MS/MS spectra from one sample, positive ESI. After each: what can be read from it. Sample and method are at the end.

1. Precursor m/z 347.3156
strong (>30%): 89.059 151.096 [C6H15O4+ (loss of C14H28)]
medium (5-30%): 57.069 [C4H9+] 71.085 [C5H11+] 85.101 [C6H13+] 107.070 [C4H11O3+] 130.086 133.085 193.121
weak (<5%): 165.127
Interpretation: Likely 2-[2-(2-tetradecoxyethoxy)ethoxy]ethanol, CCCCCCCCCCCCCCOCCOCCOCCO or a close isomer (C20H42O4, [M+H]+). Class: Organooxygen compounds. It comes off at 10.7 min.
Chance of each structure for C20H42O4 [M+H]+: 2-[2-(2-tetradecoxyethoxy)ethoxy]ethanol, CCCCCCCCCCCCCCOCCOCCOCCO 70% | none of these 30%

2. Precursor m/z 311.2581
strong (>30%): 81.069 [C6H9+] 95.085 [C7H11+] 109.101 [C8H13+] 113.096 [C7H13O+ (loss of C12H22O2)] 121.101 [C9H13+ (loss of C10H22O3)] 135.117 [C10H15+ (loss of C9H20O3)] 153.127 [C10H17O+ (loss of C9H18O2)] 261.221 [C18H29O+ (loss of CH6O2)] 279.231 [C18H31O2+ (loss of CH4O)]
medium (5-30%): 149.132 [C11H17+ (loss of C8H18O3)]
Interpretation: Tentatively the lipid FA 18:2;O methyl ester (C19H34O3, [M+H]+). It comes off at 10.7 min.

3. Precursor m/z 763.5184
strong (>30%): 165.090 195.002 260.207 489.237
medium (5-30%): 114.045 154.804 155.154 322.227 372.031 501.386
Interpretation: Ion formula C38H76NaO13+; adduct and structure open. This ion alone may not settle the call. It comes off at 10.8 min.

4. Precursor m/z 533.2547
strong (>30%): 515.243 [C33H31N4O2+ (loss of H2O)] 533.253 [precursor]
medium (5-30%): 516.246
weak (<5%): 500.217 505.260 506.264 517.251 518.229
Interpretation: Ion formula probably C33H33N4O3+. It comes off at 10.8 min.

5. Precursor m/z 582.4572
strong (>30%): 283.262 [C18H35O2+]
medium (5-30%): 550.250
weak (<5%): 89.059 [C4H9O2+] 133.085 538.285 553.276 554.277 564.261
Interpretation: Ion C30H64NO9+, likely [M+NH4]+ of C30H60O9; structure open. A better scan would help confirm this. It comes off at 10.8 min.
Chance of each structure for C30H60O9 [M+NH4]+: CCCCCCCCCCCCCCCC(=O)OCCOCCOCCOCCOCCOCCOCCO 47% | none of these 53%

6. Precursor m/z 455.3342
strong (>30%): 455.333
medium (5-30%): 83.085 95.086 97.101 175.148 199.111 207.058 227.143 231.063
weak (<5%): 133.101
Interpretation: Ion formula C24H48NaO6+; adduct and structure open. This ion alone may not settle the call. It comes off at 10.9 min.

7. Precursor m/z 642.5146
strong (>30%): 89.059 [C4H9O2+] 133.085 [C6H13O3+]
medium (5-30%): 71.085 [C5H11+] 85.101 [C6H13+] 87.044 [C4H7O2+] 107.070 [C4H11O3+] 177.111 [C8H17O4+] 538.280 555.280 582.269
Interpretation: [M+NH4]+ of C33H68O10; a weak lead is CCCCCCCCCCCCCCCOCCOCCOCCOCCOCCOCCOCCOCCOCCO or something close to it. Class: Organooxygen compounds. It comes off at 10.9 min.
Chance of each structure for C33H68O10 [M+NH4]+: CCCCCCCCCCCCCCCOCCOCCOCCOCCOCCOCCOCCOCCOCCO 55% | none of these 45%

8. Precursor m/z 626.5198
strong (>30%): 57.070 [C4H9+] 71.085 [C5H11+] 85.101 [C6H13+] 89.059 111.116 [C8H15+] 133.085 283.262 [C18H35O2+]
medium (5-30%): 103.075 [C5H11O2+] 125.132 [C9H17+] 147.101 [C7H15O3+]
Interpretation: [M+NH4]+ of C33H68O9; a weak lead is CCCCCCCCCCCCCCOCC(C)OCC(C)OCC(C)OCCOCCOCCOCCOCCO or something close to it. Class: Organooxygen compounds. It comes off at 10.9 min.
Chance of each structure for C33H68O9 [M+NH4]+: CCCCCCCCCCCCCOCC(C)OCC(C)OCC(C)OCC(C)OCCOCCOCCOCCO 22% | CCCCCCCCCCCCCCOCC(C)OCC(C)OCC(C)OCCOCCOCCOCCOCCO 7% | CCCCCCCCCCCCOCC(C)OCC(C)OCC(C)OCC(C)OCC(C)OCCOCCOCCO 4% | none of these 67%

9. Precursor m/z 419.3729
strong (>30%): 57.070 [C4H9+] 71.085 [C5H11+] 85.101 [C6H13+] 103.075 [C5H11O2+]
medium (5-30%): 59.049 [C3H7O+] 69.069 [C5H9+] 83.085 [C6H11+] 97.101 [C7H13+] 111.116 [C8H15+] 125.132 [C9H17+]
Interpretation: Ion C24H51O5+, likely [M+H]+ of C24H50O5; structure open. Class: Organooxygen compounds. It comes off at 10.9 min.
Chance of each structure for C24H50O5 [M+H]+: CCCCCCCCCCCCOCC(C)OCC(C)OCC(C)OCC(C)O 9% | CCCCCCCCCCCCCOCC(C)OCC(C)OCC(C)OCCO (in silico) 3% | none of these 88%

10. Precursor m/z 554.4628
strong (>30%): 89.059 133.085
medium (5-30%): 57.070 [C4H9+] 71.085 [C5H11+] 85.101 [C6H13+] 87.044 [C4H7O2+] 107.070 [C4H11O3+] 117.091 [C6H13O2+] 177.112 327.201
Interpretation: [M+NH4]+ of C29H60O8; a weak lead is CCCCCCCCCCCCCCCOCCOCCOCCOCCOCCOCCOCCO or something close to it. Class: Organooxygen compounds. It comes off at 10.9 min.
Chance of each structure for C29H60O8 [M+NH4]+: CCCCCCCCCCCCCCCOCCOCCOCCOCCOCCOCCOCCO 63% | none of these 37%

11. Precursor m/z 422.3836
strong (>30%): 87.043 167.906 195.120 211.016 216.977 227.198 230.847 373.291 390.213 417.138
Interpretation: Ion formula C23H52NO5+; adduct and structure open. A better scan would help confirm this. It comes off at 11.0 min.

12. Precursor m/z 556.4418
strong (>30%): 89.059 [C4H9O2+] 133.085 [C6H13O3+]
medium (5-30%): 57.069 [C4H9+] 71.085 [C5H11+] 73.064 [C4H9O+] 85.101 [C6H13+] 107.070 [C4H11O3+] 117.090 [C6H13O2+] 177.112 [C8H17O4+]
weak (<5%): 87.043 [C4H7O2+]
Interpretation: [M+NH4]+ of C28H58O9; a weak lead is Octaethylene glycol monododecyl ether, CCCCCCCCCCCCOCCOCCOCCOCCOCCOCCOCCOCCO or something close to it. Class: Organooxygen compounds. It comes off at 11.0 min.
Chance of each structure for C28H58O9 [M+NH4]+: Octaethylene glycol monododecyl ether, CCCCCCCCCCCCOCCOCCOCCOCCOCCOCCOCCOCCO 57% | none of these 43%

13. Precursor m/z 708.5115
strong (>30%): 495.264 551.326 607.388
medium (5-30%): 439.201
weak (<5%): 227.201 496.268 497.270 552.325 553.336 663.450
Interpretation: Formula candidates: C44H71NO4P+ 0.16. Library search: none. It comes off at 11.0 min.

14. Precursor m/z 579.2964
strong (>30%): 547.269 [C34H35N4O3+ (loss of CH4O)] 579.295 [precursor]
medium (5-30%): 488.256 [C34H34NO2+ (loss of CH5N3O2)] 492.207 503.280 506.264 [C32H34N4O2+•] 519.275 551.264 [C33H35N4O4+ (loss of C2H4)]
weak (<5%): 71.085 [C5H11+] 505.257 [C32H33N4O2+ (loss of C3H6O2)]
Interpretation: Ion formula probably C35H39N4O4+. It comes off at 11.2 min.
Chance of each structure for C35H38N4O4 [M+H]+: C=Cc1c2[nH]c(c1C)C=C1NC(=C3c4[nH]c(c(C)c4C(=O)C3C(=O)OC)C=c3[nH]c(c(C)c3CC)=C2)C(CCC=O)C1C 18% | C=Cc1c2[nH]c(c1C)C=C1NC(=C3c4[nH]c(c(C)c4C(=O)C3C(=O)OC)C=c3[nH]c(c(C=O)c3CC)=C2)C(CCC)C1C 13% | C=Cc1c(C)c2cc3nc(cc4nc(cc5[nH]c(cc1[nH]2)c(C)c5CC)C(C)=C4CCC(=O)OC)C(CCC(=O)O)=C3C 5% | CCc1c(C)c2cc3[nH]c(cc4nc(c5c6nc(cc1[nH]2)C(C)=C6CC5)C(CCC(=O)OC)C4C)c(C)c3C=CC(=O)O 3% | none of these 61%

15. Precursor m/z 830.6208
strong (>30%): 311.294 [C20H39O2+]
medium (5-30%): 85.101 [C6H13+] 89.059 [C4H9O2+] 133.086 [C6H13O3+] 591.410
weak (<5%): 145.100 175.795 200.057 258.313 315.804
Interpretation: [M+NH4]+ of C42H84O14; a weak lead is CCCCCCCCCCCCCCCCCC(=O)OCCOCCOCCOCCOCCOCCOCCOCCOCCOCCOCCOCCO or something close to it. Class: Fatty Acyls. It comes off at 11.2 min.
Chance of each structure for C42H84O14 [M+NH4]+: CCCCCCCCCCCCCCCCCC(=O)OCCOCCOCCOCCOCCOCCOCCOCCOCCOCCOCCOCCO 69% | none of these 31%

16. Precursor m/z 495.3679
strong (>30%): 303.267 [C21H35O+ (loss of C8H16O5)] 363.288 [C23H39O3+ (loss of C6H12O3)] 383.139 385.308 [C26H41O2+ (loss of C3H10O4)] 399.324 [C27H43O2+ (loss of C2H8O4)] 439.201 495.367 [precursor]
medium (5-30%): 157.085 [C8H13O3+] 361.274 367.299 [C26H39O+ (loss of C3H12O5)]
Interpretation: Ion C29H51O6+, likely [M+H]+ of C29H50O6; structure open. It comes off at 11.2 min.

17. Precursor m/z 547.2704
strong (>30%): 547.269 [precursor]
weak (<5%): 487.249 491.241 [C31H31N4O2+ (loss of C3H4O)] 504.250 515.243 [C33H31N4O2+ (loss of CH4O)] 516.250 [C33H32N4O2+•] 517.256 [C33H33N4O2+ (loss of CH2O)] 519.274 [C33H35N4O2+ (loss of CO)] 520.277 532.246 [C33H32N4O3+•]
Interpretation: Ion formula probably C34H35N4O3+. It comes off at 11.3 min.
Chance of each structure for C34H34N4O3 [M+H]+: C=CC1=C(C)C2=NC1=CC1=NC(=CC3=C(C)C4=C(O)C5(OC)C(=O)CCC6C(=C5C4=N3)NC(=C2)C6C)C(CC)=C1C 45% | none of these 55%

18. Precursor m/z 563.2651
strong (>30%): 503.242 [C32H31N4O2+ (loss of C2H4O2)] 535.268 [C33H35N4O3+ (loss of CO)] 563.263 [precursor]
medium (5-30%): 261.222 285.242 476.216 504.250 532.246
weak (<5%): 507.230 531.237 [C33H31N4O3+ (loss of CH4O)]
Interpretation: Ion formula probably C34H35N4O4+. Class: Tetrapyrroles and derivatives. A better scan would help confirm this. It comes off at 11.3 min.
Chance of each structure for C34H34N4O4 [M+H]+: C=CC1=C(C)c2cc3[nH]c(cc4nc(cc5[nH]c(cc1n2)c(C)c5CCC(=O)O)C(CCOC=O)=C4C)c(C)c3C=C 15% | none of these 85%

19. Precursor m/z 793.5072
strong (>30%): 793.504 [precursor]
medium (5-30%): 313.237 [C18H33O4+] 481.275 [C24H42NaO8+] 482.278 535.322 [C28H48NaO8+]
weak (<5%): 401.215 [C20H33O8+] 531.384 [C27H56NaO8+] 536.326 681.381 [C34H58NaO12+ (loss of C8H16)] 682.378
Interpretation: Ion formula probably C42H74NaO12+. It comes off at 11.4 min.
Chance of each structure for C42H74O12 [M+Na]+: CCCCC(CC)COC(=O)CCCCC(=O)OCC(C)COC(=O)CCCCC(=O)OCC(C)COC(=O)CCCCC(=O)OCC(CC)CCCC (in silico) 11% | none of these 89%

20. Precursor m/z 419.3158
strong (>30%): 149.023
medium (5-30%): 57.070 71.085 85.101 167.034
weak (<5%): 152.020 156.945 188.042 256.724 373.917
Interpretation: Formula candidates: C26H43O4+ 0.87. If right, neutral C26H42O4, [M+H]+. Assuming C26H43O4+: fragments: 167.034 C8H7O4+, 149.023 C8H5O3+, 85.101 C6H13+, 71.085 C5H11+, 57.070 C4H9+. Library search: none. It comes off at 11.6 min.

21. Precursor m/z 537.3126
strong (>30%): 327.077 [C18H16O4P+] 397.155 [C23H26O4P+ (loss of C10H20)] 398.159 467.233 [C28H36O4P+ (loss of C5H10)] 468.237 537.311 [precursor]
medium (5-30%): 71.085 [C5H11+] 328.081 469.240
weak (<5%): 399.161
Interpretation: [M+H]+ of C33H45O4P; a weak lead is tris[4-(2-methylbutan-2-yl)phenyl] phosphate, CCC(C)(C)c1ccc(OP(=O)(Oc2ccc(C(C)(C)CC)cc2)Oc2ccc(C(C)(C)CC)cc2)cc1 or something close to it. It comes off at 11.7 min.
Chance of each structure for C33H45O4P [M+H]+: tris[4-(2-methylbutan-2-yl)phenyl] phosphate, CCC(C)(C)c1ccc(OP(=O)(Oc2ccc(C(C)(C)CC)cc2)Oc2ccc(C(C)(C)CC)cc2)cc1 42% | tris[2-(2-methylbutan-2-yl)phenyl] phosphate, CCC(C)(C)c1ccccc1OP(=O)(Oc1ccccc1C(C)(C)CC)Oc1ccccc1C(C)(C)CC 10% | none of these 48%

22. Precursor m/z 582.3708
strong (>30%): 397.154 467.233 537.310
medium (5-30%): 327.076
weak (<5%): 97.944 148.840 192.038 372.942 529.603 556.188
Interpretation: Losses from the precursor: C2H7N to 537.310. Formula candidates: C35H53NO4P+ 0.16. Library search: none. It comes off at 11.7 min.

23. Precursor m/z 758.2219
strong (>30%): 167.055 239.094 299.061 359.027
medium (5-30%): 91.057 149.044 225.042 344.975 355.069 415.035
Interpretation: Reads as siloxane background ion. It comes off at 11.8 min.

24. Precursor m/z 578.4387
strong (>30%): 320.218 [C17H31NNaO3+] 578.436 [precursor]
medium (5-30%): 334.234 [C18H33NNaO3+]
weak (<5%): 127.121 144.092 195.101 248.314 348.252 503.205 506.395
Interpretation: Ion formula probably C32H61NNaO6+. It comes off at 11.8 min.

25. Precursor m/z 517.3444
strong (>30%): 265.062 [C13H14O4P+] 391.202 [C22H32O4P+ (loss of C9H18)]
medium (5-30%): 71.084
weak (<5%): 57.068 71.088 85.099 189.029 283.071
Interpretation: Ion formula probably C31H50O4P+. Class: Organic phosphoric acids and derivatives. It comes off at 11.9 min.

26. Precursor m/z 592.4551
strong (>30%): 334.234 [C18H33NNaO3+] 592.453 [precursor]
medium (5-30%): 335.237
weak (<5%): 281.208 394.257
Interpretation: Ion C33H63NNaO6+, likely [M+Na]+ of C33H63NO6; structure open. Class: Carboxylic acids and derivatives. It comes off at 12.0 min.
Chance of each structure for C33H63NO6 [M+Na]+: CC(C)CCCCCCCCCCC(CC(=O)NCC(=O)O)OC(=O)CC(O)CCCCCCCCCC(C)C (in silico) 12% | COC(=O)CNC(=O)CC(CCCCCCCCCC(C)C)OC(=O)CC(O)CCCCCCCCCC(C)C (in silico) 5% | none of these 83%

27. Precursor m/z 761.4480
strong (>30%): 325.234 [C17H34NaO4+] 535.431 [C31H60NaO5+]
medium (5-30%): 230.993 [C6H8NaO6S+] 249.003 285.242 [C17H33O3+] 307.223 [C17H32NaO3+] 326.237 536.435
weak (<5%): 341.050 551.249
Interpretation: Tentatively the lipid SQDG 28:0 (C37H70O12S, [M+Na]+). It comes off at 12.3 min.

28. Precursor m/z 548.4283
strong (>30%): 548.426 [precursor]
medium (5-30%): 320.219 [C17H31NNaO3+] 334.234 [C18H33NNaO3+]
weak (<5%): 321.221 335.237 348.249 [C19H35NNaO3+]
Interpretation: Ion C31H59NNaO5+, likely [M+Na]+ of C31H59NO5; structure open. Class: Carboxylic acids and derivatives. It comes off at 12.4 min.
Chance of each structure for C31H59NO5 [M+Na]+: 2-(8-tridecanoyloxyhexadecanoylamino)acetic acid, CCCCCCCCCCCCC(=O)OC(CCCCCCCC)CCCCCCC(=O)NCC(=O)O 8% | 2-(8-tetradecanoyloxypentadecanoylamino)acetic acid, CCCCCCCCCCCCCC(=O)OC(CCCCCCC)CCCCCCC(=O)NCC(=O)O 4% | CCCCCCCCCCCCCC(CC(=O)NCC(=O)O)OC(=O)CCCCCCCCCCCC (in silico) 4% | none of these 84%

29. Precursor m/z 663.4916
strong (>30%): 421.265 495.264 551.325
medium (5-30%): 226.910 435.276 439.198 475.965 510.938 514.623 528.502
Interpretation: Ion formula probably C36H68N2NaO7+. It comes off at 12.4 min.

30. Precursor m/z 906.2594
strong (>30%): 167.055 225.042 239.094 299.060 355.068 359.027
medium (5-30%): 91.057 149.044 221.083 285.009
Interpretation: Reads as siloxane background ion. It comes off at 12.5 min.

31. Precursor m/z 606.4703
strong (>30%): 348.249 [C19H35NNaO3+] 606.469 [precursor]
medium (5-30%): 334.234 [C18H33NNaO3+] 349.253
weak (<5%): 281.208 335.237 362.265
Interpretation: Ion formula probably C34H65NNaO6+. It comes off at 12.5 min.

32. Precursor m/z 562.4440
strong (>30%): 562.442 [precursor]
medium (5-30%): 320.218 [C17H31NNaO3+]
weak (<5%): 321.222 334.232 338.228 [C17H33NNaO4+] 505.421 [C30H58NaO4+ (loss of C2H3NO)]
Interpretation: Ion C32H61NNaO5+, likely [M+Na]+ of C32H61NO5; structure open. Class: Carboxylic acids and derivatives. It comes off at 12.5 min.
Chance of each structure for C32H61NO5 [M+Na]+: CC(C)CCCCCCCCCCCC(=O)OC(CCCCCCCCCC(C)C)CC(=O)NCC(=O)O 30% | 2-(8-pentadecanoyloxypentadecanoylamino)acetic acid, CCCCCCCCCCCCCCC(=O)OC(CCCCCCC)CCCCCCC(=O)NCC(=O)O 8% | CCCCCCCCCCCCC(CC(=O)NCC(=O)O)OC(=O)CCCCCCCCCCCC(C)C (in silico) 4% | CC(C)CCCCCCCCCCC(=O)OC(CCCCCCCCCCC(C)C)CC(=O)NCC(=O)O 3% | none of these 55%

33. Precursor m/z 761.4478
strong (>30%): 325.233 [C17H34NaO4+] 535.430 [C31H60NaO5+]
medium (5-30%): 195.002 230.993 [C6H8NaO6S+] 249.001 285.241 [C17H33O3+] 307.222 [C17H32NaO3+]
weak (<5%): 149.020 197.833 551.247
Interpretation: Tentatively the lipid SQDG 28:0 (C37H70O12S, [M+Na]+). It comes off at 12.8 min.

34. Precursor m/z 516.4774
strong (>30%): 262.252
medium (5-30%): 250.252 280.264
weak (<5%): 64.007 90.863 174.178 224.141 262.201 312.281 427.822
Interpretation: Formula candidates: C34H62NO2+ 0.74. If right, neutral C34H61NO2, [M+H]+. Assuming C34H62NO2+: fragments: 262.252 C18H32N+, 250.252 C17H32N+. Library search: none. It comes off at 12.9 min.

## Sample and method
Source given for the study: environmental samples
Mass spectrometer: LTQ Orbitrap Elite
Study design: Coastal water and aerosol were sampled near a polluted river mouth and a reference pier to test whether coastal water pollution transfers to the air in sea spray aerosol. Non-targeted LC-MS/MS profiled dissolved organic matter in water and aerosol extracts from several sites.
Latitude and longitude as deposited: 32.58 N, 117.14 W
Setting: pier ocean water
Method: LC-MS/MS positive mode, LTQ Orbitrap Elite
Material: seawater or river water
Extract: PPL solid-phase extraction
Site: Imperial Beach
Study: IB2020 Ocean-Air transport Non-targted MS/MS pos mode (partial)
